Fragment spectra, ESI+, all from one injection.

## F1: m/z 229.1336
high [over 30%]	121.0646 [C8H9O+ (C6H8N2 lost)]
mid [5 to 30%]	84.0819 91.0551 [C7H7+ (C7H10N2O lost)] 93.0699 [C7H9+ (C7H8N2O lost)] 103.0553 109.0755 [C6H9N2+ (C8H8O lost)] 122.0613 123.0927 [C7H11N2+ (C7H6O lost)] 136.0748 [C8H10NO+ (C6H7N lost)] 137.0700 [C7H9N2O+ (C7H8 lost)] 137.1070 [C8H13N2+ (C6H4O lost)] 145.0756 [C9H9N2+ (C5H8O lost)] 147.0889 149.0707 [C8H9N2O+ (C6H8 lost)] 150.0775 161.0713 [C9H9N2O+ (C5H8 lost)] 163.0885 181.1323 191.0805 192.0651 209.1292 227.1358
Which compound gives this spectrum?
Ion C14H17N2O+, likely [M+H]+ of C14H16N2O; structure open. (p = 0.81). Retention time: 0.7 min.

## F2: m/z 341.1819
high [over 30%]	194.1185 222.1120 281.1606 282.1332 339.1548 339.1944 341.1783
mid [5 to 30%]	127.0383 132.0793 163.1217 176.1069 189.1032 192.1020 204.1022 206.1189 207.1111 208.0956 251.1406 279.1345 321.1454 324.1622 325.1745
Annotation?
Losses from the precursor: C2H4O2 to 281.1606. Retention time: 0.7 min.

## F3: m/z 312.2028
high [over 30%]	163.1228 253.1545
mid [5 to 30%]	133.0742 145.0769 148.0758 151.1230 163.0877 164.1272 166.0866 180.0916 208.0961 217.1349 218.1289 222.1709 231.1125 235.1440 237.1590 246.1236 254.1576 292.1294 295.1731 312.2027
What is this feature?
Low-mass fragments fit 163.1228 C10H15N2+, 151.1230 C9H15N2+. Candidate ion formulas, none certain: C14H26N5O3+, score 0.34. Retention time: 0.7 min.

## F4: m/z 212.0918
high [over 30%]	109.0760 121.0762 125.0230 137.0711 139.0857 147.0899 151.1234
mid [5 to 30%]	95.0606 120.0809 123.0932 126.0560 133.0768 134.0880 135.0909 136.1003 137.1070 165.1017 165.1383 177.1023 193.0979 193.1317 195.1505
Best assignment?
Tentative composition C10H14NO4+. Another ion of the same compound would help confirm this. Much of the strong signal is not assigned to this ion. Retention time: 0.7 min.

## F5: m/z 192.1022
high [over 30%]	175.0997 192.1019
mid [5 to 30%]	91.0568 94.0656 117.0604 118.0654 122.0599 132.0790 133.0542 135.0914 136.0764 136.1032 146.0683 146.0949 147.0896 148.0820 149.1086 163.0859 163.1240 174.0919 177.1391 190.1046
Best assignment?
Composition C11H14NO2+; not identified further. Retention time: 0.7 min.

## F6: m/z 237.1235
high [over 30%]	148.1121 [C10H14N+ (C2H3NO3 lost)]
mid [5 to 30%]	84.0813 [C5H10N+ (C7H7NO3 lost)] 94.0659 [C6H8N+ (C6H9NO3 lost)] 106.0650 [C7H8N+ (C5H9NO3 lost)] 120.0804 [C8H10N+ (C4H7NO3 lost)] 122.0600 [C7H8NO+ (C5H9NO2 lost)] 132.0795 133.0873 143.0726 146.0958 [C10H12N+ (C2H5NO3 lost)] 147.0922 [C9H11N2+ (C3H6O3 lost)] 149.0707 [C8H9N2O+ (C4H8O2 lost)] 149.1098 158.0954 161.1079 [C10H13N2+ (C2H4O3 lost)] 163.1223 [C10H15N2+ (C2H2O3 lost)] 175.1229 [C11H15N2+ (CH2O3 lost)] 179.1176 [C10H15N2O+ (C2H2O2 lost)]
low [up to 5%]	134.0949 150.1124 176.1079 [C11H14NO+ (CH3NO2 lost)] 235.1425
Identity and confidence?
Ion C12H17N2O3+, likely [M+H]+ of C12H16N2O3; structure open. (p = 0.81). Retention time: 0.8 min.

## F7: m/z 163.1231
high [over 30%]	121.0756 [C7H9N2+ (C3H6 lost)] 122.0844 [C7H10N2+•] 163.1223 [precursor]
mid [5 to 30%]	80.0505 89.0396 [C7H5+ (C3H10N2 lost)] 107.0635 117.0334 123.0891 133.0765 [C8H9N2+ (C2H6 lost)] 135.0444 135.0920 [C8H11N2+ (C2H4 lost)] 139.0873 145.0753 146.0826 147.0923 [C9H11N2+ (CH4 lost)] 148.0641 148.0984
low [up to 5%]	119.0628 120.0682 132.0676 147.0521 149.1066 [C9H13N2+ (CH2 lost)]
Best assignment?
Ion C10H15N2+, likely [M+H]+ of C10H14N2; structure open. A better scan would help confirm this. (p = 0.89). Retention time: 0.8 min.

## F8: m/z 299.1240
high [over 30%]	178.0862 [C10H12NO2+ (C3H7NO4 lost)] 194.0813 [C10H12NO3+ (C3H7NO3 lost)] 222.0761 [C11H12NO4+ (C2H7NO2 lost)] 246.0762 [C13H12NO4+ (2 H2O + NH3 lost)]
mid [5 to 30%]	87.0448 [C4H7O2+] 108.0442 [C6H6NO+ (C7H13NO5 lost)] 136.0393 [C7H6NO2+ (C6H13NO4 lost)] 148.0757 [C9H10NO+ (C4H9NO5 lost)] 150.0549 [C8H8NO2+ (C5H11NO4 lost)] 150.0912 [C9H12NO+ (C4H7NO5 lost)] 160.0393 [C9H6NO2+ (C4H13NO4 lost)] 160.0755 [C10H10NO+ (C3H9NO5 lost)] 166.0864 [C9H12NO2+ (C4H7NO4 lost)] 175.0863 [C10H11N2O+ (C3H8O5 lost)] 176.0708 [C10H10NO2+ (C3H9NO4 lost)] 196.0962 [C10H14NO3+ (C3H5NO3 lost)] 203.0814 [C11H11N2O2+ (C2H8O4 lost)] 204.0655 [C11H10NO3+ (C2H9NO3 lost)] 209.0924 [C10H13N2O3+ (C3H6O3 lost)] 221.0919 [C11H13N2O3+ (C2H6O3 lost)] 236.0915 [C12H14NO4+ (CH5NO2 lost)] 264.0872 [C13H14NO5+ (H2O + NH3 lost)]
Best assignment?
Tentative composition C13H19N2O6+. (p = 0.81). Retention time: 0.9 min.

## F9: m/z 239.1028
high [over 30%]	135.0916 [C8H11N2+ (C3H4O4 lost)] 161.1075 [C10H13N2+ (CH2O4 lost)] 179.1176 203.1174 221.1281
mid [5 to 30%]	87.0446 [C4H7O2+ (C7H8N2O2 lost)] 108.0447 [C6H6NO+ (C5H9NO3 lost)] 133.0753 [C8H9N2+ (C3H6O4 lost)] 134.0954 135.0552 [C7H7N2O+ (C4H8O3 lost)] 146.0837 [C9H10N2+•] 147.0915 [C9H11N2+ (C2H4O4 lost)] 149.1073 [C9H13N2+ (C2H2O4 lost)] 150.0913 [C9H12NO+ (C2H3NO3 lost)] 162.0923 [C10H12NO+ (CH3NO3 lost)] 178.0856 [C10H12NO2+ (CH3NO2 lost)] 178.1229 180.1189 181.0873 194.0816 [C10H12NO3+ (CH3NO lost)] 222.1319 237.1644
Identity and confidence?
Ion C11H15N2O4+, likely [M+H]+ of C11H14N2O4; structure open. (p = 0.75). Retention time: 0.9 min.

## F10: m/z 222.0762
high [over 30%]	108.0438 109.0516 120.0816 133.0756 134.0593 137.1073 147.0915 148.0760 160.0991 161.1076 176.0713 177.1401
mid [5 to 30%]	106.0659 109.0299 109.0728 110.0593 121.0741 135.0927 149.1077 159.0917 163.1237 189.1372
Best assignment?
Composition C11H12NO4+; not identified further. A better scan would help confirm this. Retention time: 0.9 min.

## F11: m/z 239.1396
high [over 30%]	134.0960 [C9H12N+ (C3H7NO3 lost)] 147.0908 [C9H11N2+ (C3H8O3 lost)] 148.0753 [C9H10NO+ (C3H9NO2 lost)] 149.1080 [C9H13N2+ (C3H6O3 lost)] 151.1224 [C9H15N2+ (C3H4O3 lost)] 175.1222 [C11H15N2+ (CH2O2 + H2O lost)] 192.0662 193.1340 [C11H17N2O+ (CH2O2 lost)]
mid [5 to 30%]	123.0444 [C7H7O2+ (C5H12N2O lost)] 123.0915 [C7H11N2+ (C5H8O3 lost)] 135.0927 136.0752 [C8H10NO+ (C4H9NO2 lost)] 146.0593 [C9H8NO+ (C3H11NO2 lost)] 146.0856 147.0678 [C9H9NO+•] 148.0949 149.0774 150.1122 164.0342 176.1280 179.1165 237.1599
Best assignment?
Tentative composition C12H19N2O3+. (p = 0.82). Retention time: 0.9 min.

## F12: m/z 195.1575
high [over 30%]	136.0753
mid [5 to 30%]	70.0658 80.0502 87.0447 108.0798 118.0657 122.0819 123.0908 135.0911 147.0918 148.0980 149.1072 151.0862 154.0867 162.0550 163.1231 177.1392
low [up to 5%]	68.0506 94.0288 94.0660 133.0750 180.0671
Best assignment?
Low-mass fragments fit 122.0819 C4H12NO3+, 70.0658 C4H8N+. Retention time: 1.0 min.

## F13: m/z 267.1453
high [over 30%]	134.0959 [C9H12N+ (C3H7N3O3 lost)] 136.1117 [C9H14N+ (C3H5N3O3 lost)] 137.0598 [C8H9O2+ (C4H10N4O lost)] 179.1167 180.1020 [C10H14NO2+ (C2H5N3O lost)]
mid [5 to 30%]	94.0660 [C6H8N+ (C6H11N3O3 lost)] 114.1030 [C5H12N3+ (C7H7NO3 lost)] 122.0600 [C7H8NO+ (C5H11N3O2 lost)] 135.0917 [C8H11N2+ (C4H8N2O3 lost)] 136.0802 147.0914 [C9H11N2+ (C3H8N2O3 lost)] 161.1052 163.0379 [C7H5N3O2+•] 163.1242 164.1069 [C10H14NO+ (C2H5N3O2 lost)] 165.1032 [C9H13N2O+ (C3H6N2O2 lost)] 178.1333 [C10H16N3+ (C2H3NO3 lost)] 205.0962 [C11H13N2O2+ (CH6N2O lost)] 249.1261 251.1396 265.1541 267.1425 [precursor]
Annotation?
Ion C12H19N4O3+, likely [M+H]+ of C12H18N4O3; structure open. A better scan would help confirm this. (p = 0.72). Retention time: 1.0 min.

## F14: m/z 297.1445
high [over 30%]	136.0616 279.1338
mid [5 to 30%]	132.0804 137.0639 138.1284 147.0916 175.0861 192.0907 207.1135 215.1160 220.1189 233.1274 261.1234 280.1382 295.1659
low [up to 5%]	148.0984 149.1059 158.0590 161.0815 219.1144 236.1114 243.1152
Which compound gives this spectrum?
Losses from the precursor: H2O to 279.1338, 2 H2O to 261.1234, CH2O2 + H2O to 233.1274. Low-mass fragments fit 147.0916 C9H11N2+, 138.1284 C9H16N+, 136.0616 C5H6N5+, 132.0804 C9H10N+. Retention time: 1.1 min.

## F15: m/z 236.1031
high [over 30%]	107.0591 125.0708 [C6H9N2O+ (C5H5NO2 lost)] 162.1032 [C9H12N3+ (C2H2O3 lost)] 190.0972 [C10H12N3O+ (CH2O2 lost)] 236.1009 [precursor]
mid [5 to 30%]	86.0627 109.0747 123.0909 [C7H11N2+ (C4H3NO3 lost)] 133.0770 [C8H9N2+ (C3H5NO3 lost)] 135.0903 145.0765 [C9H9N2+ (C2H5NO3 lost)] 146.0600 [C9H8NO+ (C2H6N2O2 lost)] 147.0882 148.0738 148.0961 149.0719 [C8H9N2O+ (C3H5NO2 lost)] 149.1076 [C9H13N2+ (C2HNO3 lost)] 161.1045 163.1053 191.0833 194.0809 [C10H12NO3+ (CH2N2 lost)] 218.0850
Which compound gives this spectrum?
Ion C11H14N3O3+, likely [M+H]+ of C11H13N3O3; structure open. A better scan would help confirm this. (p = 0.82). Retention time: 1.1 min.

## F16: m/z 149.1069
high [over 30%]	108.0679 [C6H8N2+•] 149.1068 [precursor]
mid [5 to 30%]	78.0331 [C5H4N+ (C4H9N lost)] 107.0602 [C6H7N2+ (C3H6 lost)] 119.0611 [C7H7N2+ (C2H6 lost)] 121.0760 [C7H9N2+ (C2H4 lost)] 125.0725 131.0595 132.0710 133.0764 [C8H9N2+ (CH4 lost)] 134.0222 134.0823 147.0919
low [up to 5%]	80.0502 [C5H6N+ (C4H7N lost)] 93.0452 [C5H5N2+ (C4H8 lost)] 135.0914 [C8H11N2+ (CH2 lost)]
What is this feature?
Ion C9H13N2+, likely [M+H]+ of C9H12N2; structure open. (p = 0.83). Retention time: 1.1 min.

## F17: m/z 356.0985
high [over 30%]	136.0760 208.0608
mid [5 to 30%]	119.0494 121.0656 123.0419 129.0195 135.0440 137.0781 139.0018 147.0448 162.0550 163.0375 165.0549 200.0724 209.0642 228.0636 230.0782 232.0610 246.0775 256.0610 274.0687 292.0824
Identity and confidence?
Reads as metal adduct ion. (p = 0.50). Retention time: 1.1 min.

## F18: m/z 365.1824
high [over 30%]	191.0814 [C10H11N2O2+ (C7H14N2O3 lost)] 257.1270 274.1559 [C15H20N3O2+ (C2H5NO3 lost)] 275.1452 302.1515 320.1615 [C16H22N3O4+ (CH3NO lost)]
mid [5 to 30%]	84.0811 [C5H10N+] 86.0967 [C5H12N+] 146.0590 [C7H6N4+•] 148.0763 [C9H10NO+] 149.1080 [C9H13N2+] 156.0824 160.0760 [C10H10NO+] 161.1067 [C10H13N2+] 184.0779 202.0856 [C12H12NO2+ (C5H13N3O3 lost)] 229.1336 [C14H17N2O+ (C3H8N2O4 lost)] 230.0806 [C13H12NO3+ (C4H13N3O2 lost)] 303.1511 348.1561 [C17H22N3O5+ (NH3 lost)] 363.1616 365.1780 [precursor]
Which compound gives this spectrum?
Tentative composition C17H25N4O5+. A better scan would help confirm this. (p = 0.71). Retention time: 1.1 min.

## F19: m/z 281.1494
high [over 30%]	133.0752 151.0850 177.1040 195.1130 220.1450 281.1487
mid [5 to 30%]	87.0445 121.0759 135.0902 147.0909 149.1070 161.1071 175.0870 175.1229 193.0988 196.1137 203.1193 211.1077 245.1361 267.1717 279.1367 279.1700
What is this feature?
Losses from the precursor: C5H8O4 to 149.1070, C6H10O4 to 135.0902. Low-mass fragments fit 161.1071 C10H13N2+, 149.1070 C9H13N2+, 121.0759 C7H9N2+, 87.0445 C4H7O2+. Retention time: 1.2 min.

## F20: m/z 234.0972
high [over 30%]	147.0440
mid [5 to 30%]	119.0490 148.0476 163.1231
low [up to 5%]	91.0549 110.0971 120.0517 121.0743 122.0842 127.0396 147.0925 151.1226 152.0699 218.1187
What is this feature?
Composition C9H16NO6+; not identified further. Retention time: 1.2 min.

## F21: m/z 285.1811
high [over 30%]	151.0862 [C8H11N2O+ (C6H14O3 lost)] 193.0969 267.1706 [C14H23N2O3+ (H2O lost)] 285.1815 [precursor]
mid [5 to 30%]	107.0616 123.0911 [C7H11N2+ (C7H14O4 lost)] 133.0758 [C8H9N2+ (C6H16O4 lost)] 135.0563 149.0706 [C8H9N2O+ (C6H16O3 lost)] 165.1026 [C9H13N2O+ (C5H12O3 lost)] 175.0865 194.1005 209.1281 [C11H17N2O2+ (C3H8O2 lost)] 211.1075 [C10H15N2O3+ (C4H10O lost)] 229.1183 [C10H17N2O4+ (C4H8 lost)] 249.1597 [C14H21N2O2+ (2 H2O lost)] 268.1736
low [up to 5%]	147.0921 [C9H11N2+ (C5H14O4 lost)] 152.0901 163.0865 250.1621 283.2025
Which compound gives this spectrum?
Tentative composition C14H25N2O4+. (p = 0.70). Retention time: 1.2 min.

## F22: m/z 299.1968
high [over 30%]	195.1492 [C11H19N2O+ (C4H8O3 lost)] 299.1967 [precursor]
mid [5 to 30%]	137.1076 [C8H13N2+ (C7H14O4 lost)] 138.1259 177.1386 [C11H17N2+ (C4H10O4 lost)] 210.1480 [C12H20NO2+ (C3H7NO2 lost)] 213.1593 [C11H21N2O2+ (C4H6O2 lost)] 223.1439 [C12H19N2O2+ (C3H8O2 lost)] 281.1855 [C15H25N2O3+ (H2O lost)]
low [up to 5%]	87.0442 [C4H7O2+] 136.1110 139.0862 [C7H11N2O+ (C8H16O3 lost)] 147.0899 148.1004 151.1227 [C9H15N2+ (C6H12O4 lost)] 161.1077 [C10H13N2+ (C5H14O4 lost)] 166.1077 [C6H16NO4+ (C9H11N lost)] 196.1531 209.1286 [C11H17N2O2+ (C4H10O2 lost)] 211.1454 263.1761 [C15H23N2O2+ (2 H2O lost)] 282.1884
Which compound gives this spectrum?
Tentative composition C15H27N2O4+. (p = 0.78). Retention time: 1.2 min.

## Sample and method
Organism: Solanum tuberosum
MS platform: maXis
Preparation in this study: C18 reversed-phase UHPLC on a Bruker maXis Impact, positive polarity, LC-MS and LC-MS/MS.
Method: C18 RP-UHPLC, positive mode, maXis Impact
Dataset: Food potato 2018
